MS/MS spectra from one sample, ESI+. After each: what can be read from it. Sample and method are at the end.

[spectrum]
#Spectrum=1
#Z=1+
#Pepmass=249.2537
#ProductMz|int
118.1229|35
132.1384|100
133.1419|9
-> By mass alone: 132.1384 C7H18NO+, 118.1229 C6H16NO+. Observed at 9.3 min. Collision energy 30.

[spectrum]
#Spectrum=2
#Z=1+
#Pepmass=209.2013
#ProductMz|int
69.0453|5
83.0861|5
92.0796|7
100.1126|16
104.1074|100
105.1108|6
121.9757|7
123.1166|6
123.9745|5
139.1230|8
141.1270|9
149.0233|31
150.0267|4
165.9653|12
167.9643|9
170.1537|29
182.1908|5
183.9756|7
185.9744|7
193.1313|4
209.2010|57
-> Ion formula probably C13H25N2+. The call may need more than this one scan. Some main peaks are unassigned, so the spectrum may be mixed. Observed at 9.3 min. Collision energy 30.

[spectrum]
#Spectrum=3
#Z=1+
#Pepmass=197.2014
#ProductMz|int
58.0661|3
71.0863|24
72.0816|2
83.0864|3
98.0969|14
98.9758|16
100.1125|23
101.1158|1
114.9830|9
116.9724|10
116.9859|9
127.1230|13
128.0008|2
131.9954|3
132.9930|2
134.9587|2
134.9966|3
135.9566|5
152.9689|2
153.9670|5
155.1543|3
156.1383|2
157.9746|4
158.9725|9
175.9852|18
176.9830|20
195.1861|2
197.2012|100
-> Ion formula probably C12H25N2+. The call may need more than this one scan. Observed at 9.2 min. Collision energy 30.

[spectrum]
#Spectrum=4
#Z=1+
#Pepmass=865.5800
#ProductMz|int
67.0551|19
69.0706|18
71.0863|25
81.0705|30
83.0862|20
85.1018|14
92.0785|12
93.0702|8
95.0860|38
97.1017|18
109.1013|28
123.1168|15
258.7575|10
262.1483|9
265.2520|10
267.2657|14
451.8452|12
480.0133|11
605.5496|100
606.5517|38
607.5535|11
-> Composition C45H86O13P+; not identified further. Class: Glycerophospholipids. Observed at 9.3 min. Collision energy 30.
Fragment ions: 67.0551 = C5H7+; 69.0706 = C5H9+; 71.0863 = C5H11+; 81.0705 = C6H9+; 83.0862 = C6H11+; 85.1018 = C6H13+; 93.0702 = C7H9+; 95.0860 = C7H11+; 97.1017 = C7H13+; 109.1013 = C8H13+; 123.1168 = C9H15+

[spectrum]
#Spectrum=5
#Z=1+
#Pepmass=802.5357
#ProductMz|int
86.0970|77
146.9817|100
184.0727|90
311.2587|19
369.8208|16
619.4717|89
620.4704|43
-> Ion formula probably C44H78NNaO8P+. Class: Glycerophospholipids. Observed at 9.3 min. Collision energy 30.
Fragment ions: 86.0970 = C5H12N+; 146.9817 = C2H5NaO4P+; 311.2587 = C19H35O3+

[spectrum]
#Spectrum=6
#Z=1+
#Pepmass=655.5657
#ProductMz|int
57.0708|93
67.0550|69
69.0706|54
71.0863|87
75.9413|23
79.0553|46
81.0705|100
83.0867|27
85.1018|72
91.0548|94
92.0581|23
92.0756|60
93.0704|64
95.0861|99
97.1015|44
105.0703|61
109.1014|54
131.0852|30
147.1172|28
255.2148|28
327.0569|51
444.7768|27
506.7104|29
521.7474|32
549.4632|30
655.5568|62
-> Tentative formulas, best first: C43H75O4+ 0.85. Top candidate: [M+H]+ of C43H74O4. Assuming C43H75O4+: fragments: 147.1172 C11H15+, 131.0852 C10H11+, 109.1014 C8H13+, 105.0703 C8H9+, 97.1015 C7H13+, 95.0861 C7H11+, 93.0704 C7H9+, 91.0548 C7H7+, 85.1018 C6H13+, 83.0867 C6H11+, 81.0705 C6H9+, 79.0553 C6H7+, 71.0863 C5H11+, 69.0706 C5H9+, 67.0550 C5H7+, 57.0708 C4H9+. Observed at 9.3 min. Collision energy 30.

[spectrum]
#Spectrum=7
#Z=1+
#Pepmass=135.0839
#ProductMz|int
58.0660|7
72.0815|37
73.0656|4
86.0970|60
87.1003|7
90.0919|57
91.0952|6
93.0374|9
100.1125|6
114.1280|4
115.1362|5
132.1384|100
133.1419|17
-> By mass alone: 72.0815 C4H10N+. Observed at 9.3 min. Collision energy 30.

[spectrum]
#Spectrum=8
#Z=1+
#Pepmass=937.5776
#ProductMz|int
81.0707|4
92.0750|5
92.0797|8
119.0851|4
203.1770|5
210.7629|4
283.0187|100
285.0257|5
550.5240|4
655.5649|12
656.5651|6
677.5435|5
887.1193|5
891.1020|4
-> Composition C49H87NaO13P+; not identified further. Observed at 9.3 min. Collision energy 30.

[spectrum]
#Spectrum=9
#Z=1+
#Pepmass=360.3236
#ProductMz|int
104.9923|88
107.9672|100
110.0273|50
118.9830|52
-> Composition C22H43NNaO+; not identified further. This ion alone may not settle the call. Some main peaks are unassigned, so the spectrum may be mixed. Observed at 9.2 min. Collision energy 30.

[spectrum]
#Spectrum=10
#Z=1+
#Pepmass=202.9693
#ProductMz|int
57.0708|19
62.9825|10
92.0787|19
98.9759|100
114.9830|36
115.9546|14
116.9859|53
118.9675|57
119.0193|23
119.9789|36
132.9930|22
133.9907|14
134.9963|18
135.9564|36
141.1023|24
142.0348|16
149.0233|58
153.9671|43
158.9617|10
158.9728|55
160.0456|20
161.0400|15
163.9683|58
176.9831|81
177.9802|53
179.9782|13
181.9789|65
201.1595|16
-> Reads as inorganic or metal-containing ion. The spectrum may be mixed. Observed at 9.2 min. Collision energy 30.

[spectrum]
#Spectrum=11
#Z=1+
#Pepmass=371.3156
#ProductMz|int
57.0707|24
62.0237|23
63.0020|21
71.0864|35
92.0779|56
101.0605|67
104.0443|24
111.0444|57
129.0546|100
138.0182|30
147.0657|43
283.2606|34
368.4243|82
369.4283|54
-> Likely Di(2-ethylhexyl) adipate, CCCCC(CC)COC(=O)CCCCC(=O)OCC(CC)CCCC (C22H42O4, [M+H]+). Class: Fatty Acyls. Observed at 9.3 min. Collision energy 30.
Fragment ions: 57.0707 = C4H9+ (piece *CCCC); 71.0864 = C5H11+; 101.0605 = C5H9O2+; 111.0444 = C6H7O2+; 129.0546 = C6H9O3+; 147.0657 = C6H11O4+
Candidates for C22H42O4 [M+H]+, with the chance of each: Di(2-ethylhexyl) adipate, CCCCC(CC)COC(=O)CCCCC(=O)OCC(CC)CCCC: 0.79; Dioctyl adipate, CCCCCCCCOC(=O)CCCCC(=O)OCCCCCCCC: 0.05; not listed: 0.16

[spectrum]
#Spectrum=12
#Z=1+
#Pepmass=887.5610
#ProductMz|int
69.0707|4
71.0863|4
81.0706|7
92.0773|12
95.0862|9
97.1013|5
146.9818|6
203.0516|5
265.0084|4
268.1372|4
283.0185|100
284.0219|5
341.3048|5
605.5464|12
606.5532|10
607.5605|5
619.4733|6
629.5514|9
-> Ion formula probably C45H85NaO13P+. This scan alone may not settle the call. Observed at 9.3 min. Collision energy 30.

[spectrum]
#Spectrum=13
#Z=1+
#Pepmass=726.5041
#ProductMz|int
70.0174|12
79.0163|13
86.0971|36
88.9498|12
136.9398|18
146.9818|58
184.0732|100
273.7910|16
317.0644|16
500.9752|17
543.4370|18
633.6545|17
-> Ion formula probably C38H74NNaO8P+. Observed at 9.1 min. Collision energy 30.
Fragment ions: 79.0163 = C3H4NaO+; 86.0971 = C5H12N+; 146.9818 = C2H5NaO4P+

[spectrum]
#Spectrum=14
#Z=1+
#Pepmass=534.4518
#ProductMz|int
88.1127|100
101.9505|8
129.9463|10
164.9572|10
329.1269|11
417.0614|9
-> Ion formula probably C33H60NO4+. Observed at 9.3 min. Collision energy 30.
Fragment ions: 88.1127 = C5H14N+

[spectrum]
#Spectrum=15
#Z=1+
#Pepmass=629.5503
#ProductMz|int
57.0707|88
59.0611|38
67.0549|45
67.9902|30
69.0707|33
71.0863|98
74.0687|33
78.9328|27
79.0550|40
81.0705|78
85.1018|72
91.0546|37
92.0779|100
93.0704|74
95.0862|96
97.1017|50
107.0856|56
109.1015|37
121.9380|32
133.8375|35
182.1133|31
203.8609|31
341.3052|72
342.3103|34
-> Ion formula probably C41H73O4+. This scan alone may not settle the call. Observed at 9.3 min. Collision energy 30.
Fragment ions: 57.0707 = C4H9+; 67.0549 = C5H7+; 67.9902 = C3O2+•; 69.0707 = C5H9+; 71.0863 = C5H11+; 79.0550 = C6H7+; 81.0705 = C6H9+; 85.1018 = C6H13+; 91.0546 = C7H7+; 93.0704 = C7H9+; 95.0862 = C7H11+; 97.1017 = C7H13+; 107.0856 = C8H11+; 109.1015 = C8H13+

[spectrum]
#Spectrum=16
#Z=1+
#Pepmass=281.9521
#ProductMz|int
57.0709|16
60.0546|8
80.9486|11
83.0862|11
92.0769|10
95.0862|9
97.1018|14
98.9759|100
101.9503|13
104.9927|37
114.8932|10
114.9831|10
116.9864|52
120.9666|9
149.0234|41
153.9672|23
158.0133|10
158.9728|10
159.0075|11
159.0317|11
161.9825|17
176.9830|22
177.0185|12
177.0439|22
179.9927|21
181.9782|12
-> Unassigned. The spectrum may be mixed. Observed at 9.2 min. Collision energy 30.

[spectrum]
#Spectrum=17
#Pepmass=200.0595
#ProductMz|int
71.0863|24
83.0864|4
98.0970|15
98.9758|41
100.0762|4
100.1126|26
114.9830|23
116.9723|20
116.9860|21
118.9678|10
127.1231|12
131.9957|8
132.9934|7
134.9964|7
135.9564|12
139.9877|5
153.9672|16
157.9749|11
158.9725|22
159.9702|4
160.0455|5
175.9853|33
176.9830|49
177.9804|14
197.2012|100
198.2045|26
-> Unassigned. The spectrum may be mixed. Observed at 9.2 min. Collision energy 30.

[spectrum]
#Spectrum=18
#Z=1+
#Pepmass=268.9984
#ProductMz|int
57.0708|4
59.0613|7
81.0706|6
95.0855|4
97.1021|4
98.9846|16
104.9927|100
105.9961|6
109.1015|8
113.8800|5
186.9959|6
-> Reads as salt cluster ion (C6H9O6Na4+). Observed at 9.3 min. Collision energy 30.

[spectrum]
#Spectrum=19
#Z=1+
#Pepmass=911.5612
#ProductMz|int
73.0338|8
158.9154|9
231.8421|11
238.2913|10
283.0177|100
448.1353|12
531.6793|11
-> Ion formula probably C47H85NaO13P+. Observed at 9.2 min. Collision energy 30.

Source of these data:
Organism or sample type: Homo sapiens
MS platform: Thermo Q Exactive Orbitrap
Strain: mobilized peripheral blood CD34+ cells
Material: cultured cells
Sample metadata: group: mPB-CD34+; chromatography: Reversed phase; ACQUITY UPLC HSS T3 (150 x 2.1mm,1.8um)
Dataset: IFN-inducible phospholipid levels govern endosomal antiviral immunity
